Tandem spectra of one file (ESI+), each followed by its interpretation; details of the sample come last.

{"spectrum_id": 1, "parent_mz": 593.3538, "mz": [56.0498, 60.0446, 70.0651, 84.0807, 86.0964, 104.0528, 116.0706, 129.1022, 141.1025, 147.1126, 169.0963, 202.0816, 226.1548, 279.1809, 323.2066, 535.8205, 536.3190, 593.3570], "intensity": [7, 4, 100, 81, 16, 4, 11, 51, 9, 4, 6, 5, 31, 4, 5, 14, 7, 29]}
Small ions: 141.1025 C7H13N2O+, 129.1022 C6H13N2O+, 116.0706 C5H10NO2+, 86.0964 C5H12N+, 84.0807 C5H10N+, 70.0651 C4H8N+, 56.0498 C3H6N+. Eluted at 3.0 min.

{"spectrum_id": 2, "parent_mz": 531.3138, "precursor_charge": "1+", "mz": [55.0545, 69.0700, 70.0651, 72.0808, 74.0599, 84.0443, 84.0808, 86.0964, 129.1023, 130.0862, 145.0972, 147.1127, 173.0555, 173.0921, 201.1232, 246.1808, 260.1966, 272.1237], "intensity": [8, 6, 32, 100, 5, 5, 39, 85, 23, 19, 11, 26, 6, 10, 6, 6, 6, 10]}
Small ions: 173.0921 C7H13N2O3+, 173.0555 C6H9N2O4+, 147.1127 C6H15N2O2+, 145.0972 C6H13N2O2+, 130.0862 C6H12NO2+, 129.1023 C6H13N2O+, 86.0964 C5H12N+, 84.0808 C5H10N+, 72.0808 C4H10N+, 70.0651 C4H8N+, 69.0700 C5H9+, 55.0545 C4H7+. Candidate ion formulas, none certain: C23H43N6O8+ 0.17. Eluted at 3.1 min.

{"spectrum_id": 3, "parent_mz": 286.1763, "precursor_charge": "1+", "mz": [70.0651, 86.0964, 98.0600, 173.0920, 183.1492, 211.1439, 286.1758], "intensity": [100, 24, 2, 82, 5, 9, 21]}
[M+H]+ of C13H23N3O4; a weak lead is Ile-Pro-Gly, CCC(C)C(N)C(=O)N1CCCC1C(=O)NCC(=O)O or something close to it. Class: Carboxylic acids and derivatives. Confidence 0.51. Eluted at 3.1 min.
Assigned peaks: m/z 70.0651 C4H8N+ | m/z 86.0964 C5H12N+ | m/z 173.0920 C7H13N2O3+ loss of C6H11NO | m/z 183.1492 C10H19N2O+ loss of C3H5NO3 | m/z 211.1439 C11H19N2O2+ loss of C2H5NO2 | m/z 286.1758 precursor
Candidates for C13H23N3O4 [M+H]+, with the chance of each: Leu-Pro-Gly, CC(C)CC(N)C(=O)N1CCCC1C(=O)NCC(=O)O, p=0.30 | Ile-Pro-Gly, CCC(C)C(N)C(=O)N1CCCC1C(=O)NCC(=O)O, p=0.10 | something else, p=0.60

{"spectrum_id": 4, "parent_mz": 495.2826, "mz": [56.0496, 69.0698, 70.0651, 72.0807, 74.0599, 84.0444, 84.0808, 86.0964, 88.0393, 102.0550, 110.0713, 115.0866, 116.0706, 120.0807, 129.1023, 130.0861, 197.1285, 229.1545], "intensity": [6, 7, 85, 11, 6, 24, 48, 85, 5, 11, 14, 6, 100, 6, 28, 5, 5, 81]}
Small ions: 130.0861 C6H12NO2+, 129.1023 C6H13N2O+, 120.0807 C8H10N+, 116.0706 C5H10NO2+, 115.0866 C5H11N2O+, 110.0713 C5H8N3+, 102.0550 C4H8NO2+, 88.0393 C3H6NO2+, 86.0964 C5H12N+, 84.0808 C5H10N+, 84.0444 C4H6NO+, 74.0599 C3H8NO+, 72.0807 C4H10N+, 70.0651 C4H8N+, 69.0698 C5H9+, 56.0496 C3H6N+. Eluted at 3.2 min.

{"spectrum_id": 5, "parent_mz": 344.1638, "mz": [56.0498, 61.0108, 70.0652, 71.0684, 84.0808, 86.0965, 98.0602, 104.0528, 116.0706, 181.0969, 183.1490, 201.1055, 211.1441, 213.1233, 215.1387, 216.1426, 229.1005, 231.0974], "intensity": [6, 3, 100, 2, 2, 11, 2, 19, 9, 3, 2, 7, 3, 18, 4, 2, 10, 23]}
[M+H]+ of C15H25N3O4S; probably Met-Pro-Pro, CSCCC(N)C(=O)N1CCCC1C(=O)N1CCCC1C(=O)O or a near isomer. Class: Polypeptides. Confidence 0.74. Eluted at 3.2 min.
Assigned peaks: m/z 56.0498 C3H6N+ | m/z 70.0652 C4H8N+ | m/z 86.0965 C5H12N+ | m/z 104.0528 C4H10NS+ | m/z 116.0706 C5H10NO2+ | m/z 201.1055 C9H17N2OS+ loss of C6H9NO3 | m/z 213.1233 C10H17N2O3+ loss of C5H9NOS | m/z 215.1387 C10H19N2O3+ loss of C5H7NOS | m/z 229.1005 C10H17N2O2S+ loss of C5H9NO2
Candidates for C15H25N3O4S [M+H]+, with the chance of each: Met-Pro-Pro, CSCCC(N)C(=O)N1CCCC1C(=O)N1CCCC1C(=O)O, p=0.74 | something else, p=0.26

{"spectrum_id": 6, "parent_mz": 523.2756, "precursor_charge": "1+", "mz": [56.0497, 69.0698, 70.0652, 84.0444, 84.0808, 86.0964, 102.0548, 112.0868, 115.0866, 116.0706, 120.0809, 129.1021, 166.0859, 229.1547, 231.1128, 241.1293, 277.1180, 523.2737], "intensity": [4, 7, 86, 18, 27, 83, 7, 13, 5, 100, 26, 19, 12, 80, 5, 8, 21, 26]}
Small ions: 129.1021 C6H13N2O+, 120.0809 C8H10N+, 116.0706 C5H10NO2+, 112.0868 C5H10N3+, 102.0548 C4H8NO2+, 86.0964 C5H12N+, 84.0808 C5H10N+, 84.0444 C4H6NO+, 70.0652 C4H8N+, 69.0698 C5H9+. Eluted at 3.2 min.

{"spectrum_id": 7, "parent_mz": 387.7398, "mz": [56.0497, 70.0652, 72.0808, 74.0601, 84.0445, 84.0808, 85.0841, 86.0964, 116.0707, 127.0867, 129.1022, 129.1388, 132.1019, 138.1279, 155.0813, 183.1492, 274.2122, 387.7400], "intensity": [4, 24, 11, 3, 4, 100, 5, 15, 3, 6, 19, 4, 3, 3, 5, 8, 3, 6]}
Small ions: 129.1022 C6H13N2O+, 127.0867 C6H11N2O+, 86.0964 C5H12N+, 84.0808 C5H10N+, 72.0808 C4H10N+, 70.0652 C4H8N+. Eluted at 3.2 min.

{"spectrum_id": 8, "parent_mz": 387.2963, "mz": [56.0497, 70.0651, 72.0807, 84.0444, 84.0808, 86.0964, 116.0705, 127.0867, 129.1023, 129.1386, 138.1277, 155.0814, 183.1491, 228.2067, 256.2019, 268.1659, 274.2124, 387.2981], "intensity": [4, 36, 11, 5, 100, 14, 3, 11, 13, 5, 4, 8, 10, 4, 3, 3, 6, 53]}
Ion C19H39N4O4+, likely [M+H]+ of C19H38N4O4; structure open. Confidence 0.84. Eluted at 3.2 min.
Assigned peaks: m/z 56.0497 C3H6N+ | m/z 70.0651 C4H8N+ | m/z 72.0807 C4H10N+ | m/z 84.0444 C4H6NO+ | m/z 84.0808 C5H10N+ | m/z 86.0964 C5H12N+ | m/z 127.0867 C6H11N2O+ | m/z 129.1023 C6H13N2O+ | m/z 129.1386 C7H17N2+ | m/z 155.0814 C7H11N2O2+ | m/z 183.1491 C10H19N2O+ | m/z 228.2067 C12H26N3O+ loss of C7H13NO3 | m/z 274.2124 C13H28N3O3+ loss of C6H11NO | m/z 387.2981 precursor
Candidates for C19H38N4O4 [M+H]+, with the chance of each: CCC(C)C(NC(=O)C(NC(=O)C(N)CCCCN(C)C)C(C)C)C(=O)O (in silico), p=0.05 | CC(C)CC(NC(=O)C(NC(=O)C(N)CCCCN(C)C)C(C)C)C(=O)O (in silico), p=0.05 | something else, p=0.90

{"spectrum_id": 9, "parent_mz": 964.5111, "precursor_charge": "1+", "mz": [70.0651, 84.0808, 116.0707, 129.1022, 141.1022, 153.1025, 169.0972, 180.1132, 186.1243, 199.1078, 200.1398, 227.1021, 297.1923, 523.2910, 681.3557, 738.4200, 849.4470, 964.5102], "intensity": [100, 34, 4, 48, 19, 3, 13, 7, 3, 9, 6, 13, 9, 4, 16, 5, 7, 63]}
Small ions: 169.0972 C8H13N2O2+, 141.1022 C7H13N2O+, 129.1022 C6H13N2O+, 84.0808 C5H10N+, 70.0651 C4H8N+. Eluted at 3.2 min.

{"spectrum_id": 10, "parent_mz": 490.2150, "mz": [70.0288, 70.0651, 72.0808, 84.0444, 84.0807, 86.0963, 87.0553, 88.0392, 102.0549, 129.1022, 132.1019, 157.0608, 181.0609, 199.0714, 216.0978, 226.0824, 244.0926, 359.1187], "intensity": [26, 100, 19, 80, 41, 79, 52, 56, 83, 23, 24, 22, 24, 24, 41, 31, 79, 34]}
Small ions: 157.0608 C6H9N2O3+, 132.1019 C6H14NO2+, 129.1022 C6H13N2O+, 102.0549 C4H8NO2+, 88.0392 C3H6NO2+, 87.0553 C3H7N2O+, 86.0963 C5H12N+, 84.0807 C5H10N+, 84.0444 C4H6NO+, 72.0808 C4H10N+, 70.0651 C4H8N+, 70.0288 C3H4NO+. Candidate ion formulas, none certain: C19H32N5O10+ 0.19. Eluted at 3.3 min.

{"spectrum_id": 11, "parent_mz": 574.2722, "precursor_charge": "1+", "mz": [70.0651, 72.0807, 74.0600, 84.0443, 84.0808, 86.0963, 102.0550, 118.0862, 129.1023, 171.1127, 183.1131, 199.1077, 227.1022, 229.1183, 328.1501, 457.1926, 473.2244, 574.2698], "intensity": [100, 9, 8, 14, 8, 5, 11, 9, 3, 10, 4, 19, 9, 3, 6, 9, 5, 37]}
Ion C24H40N5O11+, likely [M+H]+ of C24H39N5O11; structure open. Confidence 0.87. Eluted at 3.3 min.
Assigned peaks: m/z 70.0651 C4H8N+ | m/z 72.0807 C4H10N+ | m/z 74.0600 C3H8NO+ | m/z 84.0443 C4H6NO+ | m/z 84.0808 C5H10N+ | m/z 86.0963 C5H12N+ | m/z 102.0550 C4H8NO2+ | m/z 118.0862 C5H12NO2+ | m/z 171.1127 C8H15N2O2+ | m/z 199.1077 C9H15N2O3+ | m/z 227.1022 C10H15N2O4+ | m/z 328.1501 C14H22N3O6+ | m/z 457.1926 C19H29N4O9+ loss of C5H11NO2 | m/z 473.2244 C20H33N4O9+ loss of C4H7NO2 | m/z 574.2698 precursor

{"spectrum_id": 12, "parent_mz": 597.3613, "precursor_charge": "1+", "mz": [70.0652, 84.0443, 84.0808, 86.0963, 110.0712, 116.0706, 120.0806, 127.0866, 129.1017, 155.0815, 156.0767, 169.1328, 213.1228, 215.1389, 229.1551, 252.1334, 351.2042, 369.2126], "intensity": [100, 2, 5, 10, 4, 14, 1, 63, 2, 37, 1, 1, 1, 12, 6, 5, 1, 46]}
Ion C28H49N6O8+, likely [M+H]+ of C28H48N6O8; structure open. Class: Polypeptides. Confidence 0.88. Eluted at 3.3 min.
Assigned peaks: m/z 70.0652 C4H8N+ | m/z 84.0808 C5H10N+ | m/z 86.0963 C5H12N+ | m/z 116.0706 C5H10NO2+ | m/z 127.0866 C6H11N2O+ | m/z 155.0815 C7H11N2O2+ | m/z 215.1389 C10H19N2O3+ | m/z 229.1551 C11H21N2O3+ | m/z 252.1334 C12H18N3O3+ | m/z 369.2126 C17H29N4O5+

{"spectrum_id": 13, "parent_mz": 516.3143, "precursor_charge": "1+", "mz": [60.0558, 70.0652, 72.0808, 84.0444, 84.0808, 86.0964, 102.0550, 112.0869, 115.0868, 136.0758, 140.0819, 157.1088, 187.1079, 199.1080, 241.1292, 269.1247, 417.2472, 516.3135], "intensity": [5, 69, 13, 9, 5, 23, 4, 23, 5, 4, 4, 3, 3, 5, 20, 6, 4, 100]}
Ion C22H42N7O7+, likely [M+H]+ of C22H41N7O7; structure open. A better scan would help confirm this. Confidence 0.91. Eluted at 3.4 min.
Assigned peaks: m/z 70.0652 C4H8N+ | m/z 72.0808 C4H10N+ | m/z 84.0444 C4H6NO+ | m/z 84.0808 C5H10N+ | m/z 86.0964 C5H12N+ | m/z 102.0550 C4H8NO2+ | m/z 112.0869 C5H10N3+ | m/z 115.0868 C5H11N2O+ | m/z 136.0758 C8H10NO+ | m/z 140.0819 C6H10N3O+ | m/z 157.1088 C6H13N4O+ | m/z 187.1079 C8H15N2O3+ | m/z 199.1080 C9H15N2O3+ | m/z 269.1247 C11H17N4O4+ | m/z 516.3135 precursor
Candidates for C22H41N7O7 [M+H]+, with the chance of each: CC(C)CC(NC(=O)C(CCC(=O)O)NC(=O)C(CCCNC(=N)N)NC(=O)C(N)C(C)C)C(=O)O (in silico), p=0.08 | CCC(C)C(NC(=O)C(CCC(=O)O)NC(=O)C(CCCNC(=N)N)NC(=O)C(N)C(C)C)C(=O)O (in silico), p=0.04 | something else, p=0.88

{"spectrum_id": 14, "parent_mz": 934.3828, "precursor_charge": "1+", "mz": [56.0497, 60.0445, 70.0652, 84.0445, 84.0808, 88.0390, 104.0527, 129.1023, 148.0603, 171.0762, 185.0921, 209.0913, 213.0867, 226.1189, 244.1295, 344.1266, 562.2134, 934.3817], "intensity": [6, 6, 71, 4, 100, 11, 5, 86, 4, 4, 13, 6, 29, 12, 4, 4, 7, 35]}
Small ions: 129.1023 C6H13N2O+, 88.0390 C3H6NO2+, 84.0808 C5H10N+, 70.0652 C4H8N+, 60.0445 C2H6NO+, 56.0497 C3H6N+. Eluted at 3.4 min.

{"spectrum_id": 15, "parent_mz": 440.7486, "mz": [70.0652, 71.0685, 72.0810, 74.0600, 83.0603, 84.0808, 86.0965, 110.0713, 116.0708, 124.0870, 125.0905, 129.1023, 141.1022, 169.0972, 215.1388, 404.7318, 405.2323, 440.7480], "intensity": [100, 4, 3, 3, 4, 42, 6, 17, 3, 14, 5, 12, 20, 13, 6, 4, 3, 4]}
Small ions: 169.0972 C8H13N2O2+, 141.1022 C7H13N2O+, 129.1023 C6H13N2O+, 124.0870 C6H10N3+, 110.0713 C5H8N3+, 86.0965 C5H12N+, 84.0808 C5H10N+, 70.0652 C4H8N+. Eluted at 3.4 min.

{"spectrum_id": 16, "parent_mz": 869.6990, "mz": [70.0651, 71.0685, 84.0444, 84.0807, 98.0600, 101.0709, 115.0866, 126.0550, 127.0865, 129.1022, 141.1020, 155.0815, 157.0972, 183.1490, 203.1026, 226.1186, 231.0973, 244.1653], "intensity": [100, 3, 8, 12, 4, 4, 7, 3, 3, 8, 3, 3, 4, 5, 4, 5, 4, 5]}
Small ions: 129.1022 C6H13N2O+, 115.0866 C5H11N2O+, 84.0807 C5H10N+, 84.0444 C4H6NO+, 70.0651 C4H8N+. Eluted at 3.4 min.

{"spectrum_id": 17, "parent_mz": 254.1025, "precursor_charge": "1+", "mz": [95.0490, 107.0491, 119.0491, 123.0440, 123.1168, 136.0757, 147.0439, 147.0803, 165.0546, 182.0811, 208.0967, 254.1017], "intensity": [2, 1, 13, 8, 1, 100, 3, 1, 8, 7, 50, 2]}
Tentatively N-Lactoyl-tyrosine (N-Lac-Tyr), CC(O)C(=O)NC(Cc1ccc(O)cc1)C(=O)O (C12H15NO5, [M+H]+). Class: Carboxylic acids and derivatives. Confidence 0.64. Eluted at 3.4 min.
Assigned peaks: m/z 119.0491 C8H7O+ loss of C4H9NO4 | m/z 123.0440 C7H7O2+ loss of C5H9NO3 | m/z 136.0757 C8H10NO+ loss of C4H6O4 | m/z 165.0546 C9H9O3+ loss of C3H7NO2 | m/z 182.0811 C9H12NO3+ loss of C3H4O2 | m/z 208.0967 C11H14NO3+ loss of CH2O2 | m/z 254.1017 precursor
Candidates for C12H15NO5 [M+H]+, with the chance of each: N-Lactoyl-tyrosine (N-Lac-Tyr), CC(O)C(=O)NC(Cc1ccc(O)cc1)C(=O)O, p=0.64 | something else, p=0.36

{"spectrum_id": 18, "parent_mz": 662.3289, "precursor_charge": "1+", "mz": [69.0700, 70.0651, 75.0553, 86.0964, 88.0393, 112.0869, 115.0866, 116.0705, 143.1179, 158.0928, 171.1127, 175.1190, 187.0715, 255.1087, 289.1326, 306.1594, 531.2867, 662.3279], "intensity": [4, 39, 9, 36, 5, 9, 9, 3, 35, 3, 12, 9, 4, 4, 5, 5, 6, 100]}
Small ions: 143.1179 C7H15N2O+, 116.0705 C5H10NO2+, 115.0866 C5H11N2O+, 112.0869 C5H10N3+, 88.0393 C3H6NO2+, 86.0964 C5H12N+, 75.0553 C2H7N2O+, 70.0651 C4H8N+, 69.0700 C5H9+. Eluted at 3.5 min.

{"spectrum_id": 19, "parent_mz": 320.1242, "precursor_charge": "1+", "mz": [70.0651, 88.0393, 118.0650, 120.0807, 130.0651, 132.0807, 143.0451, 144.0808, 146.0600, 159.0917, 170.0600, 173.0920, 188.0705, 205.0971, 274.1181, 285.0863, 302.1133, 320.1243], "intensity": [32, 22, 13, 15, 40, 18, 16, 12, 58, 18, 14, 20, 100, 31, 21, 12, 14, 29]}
[M+H]+ of C15H17N3O5; a weak lead is aspartyltryptophan, NC(CC(=O)O)C(=O)NC(Cc1c[nH]c2ccccc12)C(=O)O or something close to it. Class: Carboxylic acids and derivatives. Confidence 0.70. Eluted at 3.5 min.
Assigned peaks: m/z 70.0651 C4H8N+ | m/z 88.0393 C3H6NO2+ | m/z 118.0650 C8H8N+ | m/z 120.0807 C8H10N+ | m/z 130.0651 C9H8N+ loss of C6H10N2O5 | m/z 132.0807 C9H10N+ loss of C6H8N2O5 | m/z 143.0451 C5H7N2O3+ loss of C10H11NO2 | m/z 144.0808 C10H10N+ loss of C5H8N2O5 | m/z 146.0600 C9H8NO+ loss of C6H10N2O4 | m/z 159.0917 C10H11N2+ loss of C5H7NO5 | m/z 170.0600 C11H8NO+ loss of C4H10N2O4 | m/z 173.0920 C7H13N2O3+ loss of C8H5NO2 | m/z 188.0705 C11H10NO2+ loss of C4H8N2O3 | m/z 205.0971 C11H13N2O2+ loss of C4H5NO3 | m/z 274.1181 C14H16N3O3+ loss of CH2O2 | m/z 285.0863 C15H13N2O4+ loss of H2O + NH3 | m/z 302.1133 C15H16N3O4+ loss of H2O | m/z 320.1243 precursor
Candidates for C15H17N3O5 [M+H]+, with the chance of each: aspartyltryptophan, NC(CC(=O)O)C(=O)NC(Cc1c[nH]c2ccccc12)C(=O)O, p=0.70 | NC(CC(=O)NC(Cc1c[nH]c2ccccc12)C(=O)O)C(=O)O, p=0.03 | something else, p=0.27

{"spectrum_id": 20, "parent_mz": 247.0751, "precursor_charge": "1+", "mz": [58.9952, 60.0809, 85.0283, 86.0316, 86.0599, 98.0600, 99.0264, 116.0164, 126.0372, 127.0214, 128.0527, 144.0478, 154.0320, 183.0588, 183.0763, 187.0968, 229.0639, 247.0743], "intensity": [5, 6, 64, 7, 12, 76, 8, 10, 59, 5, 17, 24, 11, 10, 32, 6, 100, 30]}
Ion C9H15N2O4S+, likely [M+H]+ of C9H14N2O4S; structure open. Class: Carboxylic acids and derivatives. Confidence 0.79. Eluted at 3.6 min.
Assigned peaks: m/z 58.9952 C2H3S+ loss of C7H12N2O4 | m/z 60.0809 C3H10N+ loss of C6H5NO4S | m/z 85.0283 C4H5O2+ loss of C5H10N2O2S | m/z 86.0599 C4H8NO+ loss of C5H7NO3S | m/z 98.0600 C5H8NO+ loss of C4H7NO3S | m/z 99.0264 C5H7S+ loss of C4H8N2O4 | m/z 116.0164 C4H6NOS+ loss of C5H9NO3 | m/z 126.0372 C6H8NS+ loss of C3H7NO4 | m/z 127.0214 C6H7OS+ loss of C3H8N2O3 | m/z 128.0527 C6H10NS+ loss of C3H5NO4 | m/z 144.0478 C6H10NOS+ loss of C3H5NO3 | m/z 154.0320 C7H8NOS+ loss of C2H7NO3 | m/z 183.0588 C8H11N2OS+ loss of CH2O2 + H2O | m/z 183.0763 C8H11N2O3+ loss of CH4OS | m/z 187.0968 C9H15O4+ loss of N2S | m/z 229.0639 C9H13N2O3S+ loss of H2O | m/z 247.0743 precursor

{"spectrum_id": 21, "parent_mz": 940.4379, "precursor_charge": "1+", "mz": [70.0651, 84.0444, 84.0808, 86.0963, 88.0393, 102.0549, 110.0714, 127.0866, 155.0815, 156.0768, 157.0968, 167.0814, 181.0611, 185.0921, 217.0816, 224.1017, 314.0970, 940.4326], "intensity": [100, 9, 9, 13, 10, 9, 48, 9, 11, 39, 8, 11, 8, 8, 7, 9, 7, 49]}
Small ions: 167.0814 C8H11N2O2+, 156.0768 C6H10N3O2+, 155.0815 C7H11N2O2+, 127.0866 C6H11N2O+, 110.0714 C5H8N3+, 102.0549 C4H8NO2+, 88.0393 C3H6NO2+, 86.0963 C5H12N+, 84.0808 C5H10N+, 84.0444 C4H6NO+, 70.0651 C4H8N+. Eluted at 3.6 min.

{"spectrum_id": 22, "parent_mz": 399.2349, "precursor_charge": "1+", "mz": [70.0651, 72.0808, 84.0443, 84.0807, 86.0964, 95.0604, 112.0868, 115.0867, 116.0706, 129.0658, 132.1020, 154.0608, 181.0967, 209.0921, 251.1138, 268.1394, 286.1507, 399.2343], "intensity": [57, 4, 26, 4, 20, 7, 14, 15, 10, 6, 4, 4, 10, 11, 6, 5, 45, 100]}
Probably not a sample metabolite as such: magnesium adduct ion, MgC18H35N2O6+. Confidence 0.51. Eluted at 3.6 min.

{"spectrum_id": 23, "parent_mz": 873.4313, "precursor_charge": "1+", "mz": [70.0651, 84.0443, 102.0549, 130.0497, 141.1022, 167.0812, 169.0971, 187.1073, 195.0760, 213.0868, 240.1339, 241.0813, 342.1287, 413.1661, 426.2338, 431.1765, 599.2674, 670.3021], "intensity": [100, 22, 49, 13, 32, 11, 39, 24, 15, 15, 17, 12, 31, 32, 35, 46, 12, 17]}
Small ions: 169.0971 C8H13N2O2+, 141.1022 C7H13N2O+, 130.0497 C5H8NO3+, 102.0549 C4H8NO2+, 84.0443 C4H6NO+, 70.0651 C4H8N+. Eluted at 3.6 min.

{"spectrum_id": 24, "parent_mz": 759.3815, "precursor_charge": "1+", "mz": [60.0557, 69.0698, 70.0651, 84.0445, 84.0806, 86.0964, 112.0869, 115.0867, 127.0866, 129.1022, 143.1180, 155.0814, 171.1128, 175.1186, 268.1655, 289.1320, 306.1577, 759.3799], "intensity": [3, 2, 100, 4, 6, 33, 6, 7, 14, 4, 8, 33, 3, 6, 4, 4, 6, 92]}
Small ions: 155.0814 C7H11N2O2+, 143.1180 C7H15N2O+, 127.0866 C6H11N2O+, 115.0867 C5H11N2O+, 112.0869 C5H10N3+, 86.0964 C5H12N+, 84.0806 C5H10N+, 70.0651 C4H8N+. Candidate ion formulas, none certain: C38H55N4O12+ 0.24. Eluted at 3.6 min.

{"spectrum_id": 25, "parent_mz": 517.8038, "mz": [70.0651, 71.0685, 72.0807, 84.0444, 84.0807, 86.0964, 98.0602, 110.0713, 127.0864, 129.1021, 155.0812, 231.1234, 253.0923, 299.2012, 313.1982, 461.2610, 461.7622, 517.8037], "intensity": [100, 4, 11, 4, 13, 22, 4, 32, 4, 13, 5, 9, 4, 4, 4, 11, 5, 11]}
Small ions: 129.1021 C6H13N2O+, 110.0713 C5H8N3+, 86.0964 C5H12N+, 84.0807 C5H10N+, 72.0807 C4H10N+, 70.0651 C4H8N+. Eluted at 3.6 min.

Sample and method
Organism: Homo sapiens
Mass spectrometer: Q Exactive
This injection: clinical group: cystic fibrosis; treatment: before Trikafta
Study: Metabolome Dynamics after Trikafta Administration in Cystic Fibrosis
